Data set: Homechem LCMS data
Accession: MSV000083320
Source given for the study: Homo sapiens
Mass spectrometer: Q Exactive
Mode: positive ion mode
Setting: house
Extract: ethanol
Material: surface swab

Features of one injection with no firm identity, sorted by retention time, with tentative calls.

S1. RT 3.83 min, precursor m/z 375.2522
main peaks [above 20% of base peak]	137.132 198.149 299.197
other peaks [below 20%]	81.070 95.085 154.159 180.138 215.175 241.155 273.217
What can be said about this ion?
Ion formula C23H35O4+; adduct and structure open. A better scan would help confirm this. (p = 0.91)

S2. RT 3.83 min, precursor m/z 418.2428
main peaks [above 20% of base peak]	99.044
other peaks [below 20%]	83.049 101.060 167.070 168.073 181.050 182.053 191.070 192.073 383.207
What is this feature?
Mass differences fit H2O + NH3 to 383.207. Low-mass fragments fit 101.060 C5H9O2+, 99.044 C5H7O2+, 83.049 C5H7O+.

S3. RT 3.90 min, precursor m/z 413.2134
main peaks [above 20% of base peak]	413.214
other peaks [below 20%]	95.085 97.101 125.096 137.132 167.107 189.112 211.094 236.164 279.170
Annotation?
Tentative formulas, best first: C16H33N2O10+ (score 0.14, explains 86%). Low-mass fragments fit 137.132 C10H17+, 97.101 C7H13+, 95.085 C7H11+.
